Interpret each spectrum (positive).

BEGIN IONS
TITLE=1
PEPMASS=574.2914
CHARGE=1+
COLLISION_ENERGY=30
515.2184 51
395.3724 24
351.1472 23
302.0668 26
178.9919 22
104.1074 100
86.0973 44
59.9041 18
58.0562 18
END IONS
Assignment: Low-mass fragments fit 104.1074 C5H14NO+, 86.0973 C5H12N+. Commonly read as 104.1074 (choline), 86.0973 (leucine or isoleucine immonium), though other structures fit. tR 0.5 min.

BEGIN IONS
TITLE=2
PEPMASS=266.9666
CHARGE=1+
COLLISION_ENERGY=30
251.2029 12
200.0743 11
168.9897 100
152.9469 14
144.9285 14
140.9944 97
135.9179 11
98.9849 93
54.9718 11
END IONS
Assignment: [M+H]+ of C3H8O10P2; best candidate, uncertain: 2,3-Bisphosphoglyceric acid, O=C(O)C(COP(=O)(O)O)OP(=O)(O)O. This scan alone may not settle the call. (p = 0.53). tR 0.6 min.
Possible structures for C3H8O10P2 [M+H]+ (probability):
  53% 2,3-Bisphosphoglyceric acid, O=C(O)C(COP(=O)(O)O)OP(=O)(O)O
  15% 1,3-Bisphosphoglyceric acid, O=C(OP(=O)(O)O)C(O)COP(=O)(O)O
  32% none of these
Peak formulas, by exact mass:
  168.9897 = C3H6O6P+ (loss of H3PO4)
  98.9849 = H4O4P+

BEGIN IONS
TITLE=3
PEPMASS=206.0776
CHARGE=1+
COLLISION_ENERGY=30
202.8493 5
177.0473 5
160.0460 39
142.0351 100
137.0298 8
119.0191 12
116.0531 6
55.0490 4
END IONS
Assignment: Likely magnesium adduct ion: MgC8H12N3O2+. (p = 0.63). tR 0.5 min.

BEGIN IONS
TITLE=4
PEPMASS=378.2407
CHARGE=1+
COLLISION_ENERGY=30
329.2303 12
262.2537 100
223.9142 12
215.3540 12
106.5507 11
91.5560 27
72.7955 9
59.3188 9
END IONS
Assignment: The ion is C18H37NO5P+. This scan alone may not settle the call. Much of the strong signal is not assigned to this ion. tR 0.6 min.

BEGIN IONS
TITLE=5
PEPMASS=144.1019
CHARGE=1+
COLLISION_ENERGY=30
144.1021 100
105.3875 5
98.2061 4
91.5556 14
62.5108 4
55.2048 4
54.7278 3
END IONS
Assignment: The ion is C7H14NO2+. This scan alone may not settle the call. tR 0.5 min.

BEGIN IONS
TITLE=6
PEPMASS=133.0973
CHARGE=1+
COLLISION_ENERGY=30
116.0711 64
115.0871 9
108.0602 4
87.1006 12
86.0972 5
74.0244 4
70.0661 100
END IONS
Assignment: [M+H]+ of C5H12N2O2, probably Ornithine, NCCCC(N)C(=O)O. (p = 0.82). tR 0.6 min.
Possible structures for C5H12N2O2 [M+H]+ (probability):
  82% Ornithine, NCCCC(N)C(=O)O
  18% none of these
Peak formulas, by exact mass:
  116.0711 = C5H10NO2+ (loss of NH3)
  115.0871 = C5H11N2O+ (loss of H2O)
  70.0661 = C4H8N+ (loss of CH5NO2)

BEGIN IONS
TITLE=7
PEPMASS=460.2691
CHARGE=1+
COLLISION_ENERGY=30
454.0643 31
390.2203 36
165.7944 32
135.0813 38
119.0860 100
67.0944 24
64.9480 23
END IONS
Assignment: Tentative composition C26H38NO6+. This scan alone may not settle the call. (p = 0.77). tR 0.5 min.
Peak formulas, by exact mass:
  390.2203 = C26H30O3+•
  135.0813 = C9H11O+
  119.0860 = C9H11+

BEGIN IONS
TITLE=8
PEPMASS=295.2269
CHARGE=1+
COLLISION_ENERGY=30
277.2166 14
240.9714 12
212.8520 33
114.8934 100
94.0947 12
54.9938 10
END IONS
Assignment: Tentative composition C18H31O3+. Much of the strong signal is not assigned to this ion. The spectrum may be mixed. tR 0.5 min.

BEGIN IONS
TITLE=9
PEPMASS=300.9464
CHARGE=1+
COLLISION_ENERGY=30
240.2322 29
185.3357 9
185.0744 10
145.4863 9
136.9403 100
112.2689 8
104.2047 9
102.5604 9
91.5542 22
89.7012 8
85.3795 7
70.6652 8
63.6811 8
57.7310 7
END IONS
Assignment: Likely salt cluster ion: C6H9O6Na2K2+. This scan alone may not settle the call. (p = 0.95). tR 0.6 min.

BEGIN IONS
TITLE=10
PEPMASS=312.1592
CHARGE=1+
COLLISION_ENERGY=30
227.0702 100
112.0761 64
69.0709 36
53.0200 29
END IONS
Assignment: The ion is C19H22NO3+. tR 0.6 min.

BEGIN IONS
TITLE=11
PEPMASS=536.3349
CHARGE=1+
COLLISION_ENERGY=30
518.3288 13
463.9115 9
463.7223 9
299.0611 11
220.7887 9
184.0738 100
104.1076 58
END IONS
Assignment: A weak lead: LPC 18:2;O, C26H50NO8P, [M+H]+. (p = 0.92). tR 0.5 min.
Peak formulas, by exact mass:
  518.3288 = C26H49NO7P+ (loss of H2O)
  184.0738 = C5H15NO4P+
  104.1076 = C5H14NO+

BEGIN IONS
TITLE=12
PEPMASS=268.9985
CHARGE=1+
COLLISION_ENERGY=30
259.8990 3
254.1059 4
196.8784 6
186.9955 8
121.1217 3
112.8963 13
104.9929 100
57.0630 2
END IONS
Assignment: Likely salt cluster ion: C6H9O6Na4+. (p = 0.97). tR 0.4 min.

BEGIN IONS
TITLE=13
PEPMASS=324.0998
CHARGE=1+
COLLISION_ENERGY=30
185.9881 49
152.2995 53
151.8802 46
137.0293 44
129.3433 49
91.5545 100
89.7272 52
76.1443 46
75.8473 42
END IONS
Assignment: Tentative composition C17H19KNO3+. Another ion of the same compound would help confirm this. Much of the strong signal is not assigned to this ion. tR 0.4 min.

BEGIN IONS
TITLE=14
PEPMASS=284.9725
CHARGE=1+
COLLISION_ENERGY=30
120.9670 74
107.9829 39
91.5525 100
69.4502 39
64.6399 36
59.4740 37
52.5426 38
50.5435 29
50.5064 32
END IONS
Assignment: Reads as inorganic or metal-containing ion. This scan alone may not settle the call. (p = 0.78). tR 0.6 min.

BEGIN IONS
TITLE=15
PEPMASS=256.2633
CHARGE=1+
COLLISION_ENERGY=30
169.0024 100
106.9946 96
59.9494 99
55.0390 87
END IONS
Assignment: Tentative composition C16H34NO+. Much of the strong signal is not assigned to this ion. tR 0.5 min.

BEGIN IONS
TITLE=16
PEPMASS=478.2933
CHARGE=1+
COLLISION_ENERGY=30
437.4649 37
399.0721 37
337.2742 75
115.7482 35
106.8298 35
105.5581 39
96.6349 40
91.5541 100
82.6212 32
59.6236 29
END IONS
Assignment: Tentative composition C23H45NO7P+. Much of the strong signal is not assigned to this ion. tR 0.6 min.

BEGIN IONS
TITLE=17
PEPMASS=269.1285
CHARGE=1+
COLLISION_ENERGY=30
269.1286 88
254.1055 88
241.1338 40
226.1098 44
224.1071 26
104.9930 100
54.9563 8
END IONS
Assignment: Tentative composition C16H17N2O2+. tR 0.5 min.

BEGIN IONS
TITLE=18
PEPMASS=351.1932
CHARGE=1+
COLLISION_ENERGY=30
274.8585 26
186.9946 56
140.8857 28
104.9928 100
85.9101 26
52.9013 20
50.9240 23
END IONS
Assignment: The ion is C18H32KO4+. Another ion of the same compound would help confirm this. Much of the strong signal is not assigned to this ion. tR 0.4 min.

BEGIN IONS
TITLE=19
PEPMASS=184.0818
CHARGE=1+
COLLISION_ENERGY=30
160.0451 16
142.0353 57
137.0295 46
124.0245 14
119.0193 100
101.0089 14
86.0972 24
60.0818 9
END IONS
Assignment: Likely magnesium adduct ion: MgC7H14NO3+. (p = 0.67). tR 0.6 min.

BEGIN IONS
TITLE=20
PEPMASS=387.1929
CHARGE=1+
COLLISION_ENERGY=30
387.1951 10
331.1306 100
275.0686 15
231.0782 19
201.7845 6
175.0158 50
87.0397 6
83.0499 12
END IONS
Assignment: Tentative composition C21H27N2O5+. (p = 0.75). tR 0.6 min.
Peak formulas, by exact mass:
  387.1951 = C21H27N2O5+ (precursor)
  331.1306 = C17H19N2O5+ (loss of C4H8)
  275.0686 = C13H11N2O5+
  231.0782 = C12H11N2O3+
  83.0499 = C5H7O+

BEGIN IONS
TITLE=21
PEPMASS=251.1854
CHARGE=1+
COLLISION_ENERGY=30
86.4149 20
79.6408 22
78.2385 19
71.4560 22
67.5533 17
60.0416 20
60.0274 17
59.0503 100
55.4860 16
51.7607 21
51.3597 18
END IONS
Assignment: Tentative composition C12H27O5+. This scan alone may not settle the call. Much of the strong signal is not assigned to this ion. The spectrum may be mixed. tR 0.6 min.

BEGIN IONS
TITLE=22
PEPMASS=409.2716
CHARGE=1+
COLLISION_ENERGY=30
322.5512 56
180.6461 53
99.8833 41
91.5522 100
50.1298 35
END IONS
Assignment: The ion is C22H42KO4+. Another ion of the same compound would help confirm this. Much of the strong signal is not assigned to this ion. tR 0.6 min.

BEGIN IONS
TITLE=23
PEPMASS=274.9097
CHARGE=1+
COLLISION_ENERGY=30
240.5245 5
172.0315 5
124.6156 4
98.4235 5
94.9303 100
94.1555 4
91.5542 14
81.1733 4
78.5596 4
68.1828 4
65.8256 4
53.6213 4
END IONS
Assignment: Reads as inorganic or metal-containing ion. This scan alone may not settle the call. (p = 0.78). tR 0.4 min.

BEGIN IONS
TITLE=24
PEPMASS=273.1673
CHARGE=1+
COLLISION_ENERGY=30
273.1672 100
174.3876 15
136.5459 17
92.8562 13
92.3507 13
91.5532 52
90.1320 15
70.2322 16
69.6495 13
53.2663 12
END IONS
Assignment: The ion is C12H26NaO5+. Another ion of the same compound would help confirm this. Much of the strong signal is not assigned to this ion. tR 0.5 min.

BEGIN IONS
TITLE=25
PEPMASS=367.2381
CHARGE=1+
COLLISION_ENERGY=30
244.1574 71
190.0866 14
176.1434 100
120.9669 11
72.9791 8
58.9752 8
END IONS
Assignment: Tentative composition C23H31N2O2+. This scan alone may not settle the call. (p = 0.86). tR 0.6 min.
Peak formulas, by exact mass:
  244.1574 = C15H20N2O+•
  190.0866 = C11H12NO2+
  176.1434 = C12H18N+

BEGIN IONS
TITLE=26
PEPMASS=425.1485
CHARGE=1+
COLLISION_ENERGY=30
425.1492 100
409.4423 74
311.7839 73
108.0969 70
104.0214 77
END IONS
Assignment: Tentative composition C21H26KN2O5+. Another ion of the same compound would help confirm this. Much of the strong signal is not assigned to this ion. tR 0.6 min.

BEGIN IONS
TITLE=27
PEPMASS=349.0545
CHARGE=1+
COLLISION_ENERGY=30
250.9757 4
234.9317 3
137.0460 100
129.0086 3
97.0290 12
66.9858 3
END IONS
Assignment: [M+H]+ of C10H13N4O8P; best candidate, uncertain: Inosine-5'-monophosphate, O=c1nc[nH]c2c1ncn2C1OC(COP(=O)(O)O)C(O)C1O. (p = 0.58) The spectrum may be mixed. tR 0.5 min.
Possible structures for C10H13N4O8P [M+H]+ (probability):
  58% Inosine-5'-monophosphate, O=c1nc[nH]c2c1ncn2C1OC(COP(=O)(O)O)C(O)C1O
  5% O=P(O)(O)OCC1OC(n2cnc3nc(O)ncc32)C(O)C1O
  4% Inosine 2'-phosphate, O=c1nc[nH]c2c1ncn2C1OC(CO)C(O)C1OP(=O)(O)O
  33% none of these
Peak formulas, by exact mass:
  97.0290 = C5H5O2+

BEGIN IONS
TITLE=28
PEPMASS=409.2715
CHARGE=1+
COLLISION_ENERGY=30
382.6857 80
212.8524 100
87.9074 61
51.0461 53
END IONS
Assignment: The ion is C22H42KO4+. Another ion of the same compound would help confirm this. Much of the strong signal is not assigned to this ion. tR 0.4 min.

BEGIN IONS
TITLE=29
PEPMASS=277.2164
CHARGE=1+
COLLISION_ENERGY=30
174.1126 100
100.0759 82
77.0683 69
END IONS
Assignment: Tentative composition C18H29O2+. This scan alone may not settle the call. Much of the strong signal is not assigned to this ion. The spectrum may be mixed. tR 0.6 min.

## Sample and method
Sample origin: Homo sapiens
Mass spectrometer: Thermo Q Exactive Orbitrap
Study design: Untargeted lipidomics of whole blood from patients with maple syrup urine disease (MSUD), MSUD patients after liver transplantation, and healthy controls. The study asks how blood lipid profiles differ between these groups.
Sample: method: reversed-phase C18, positive mode; extract: methanol; clinical group: healthy control; material: whole blood; disease state: Healthy control
Dataset: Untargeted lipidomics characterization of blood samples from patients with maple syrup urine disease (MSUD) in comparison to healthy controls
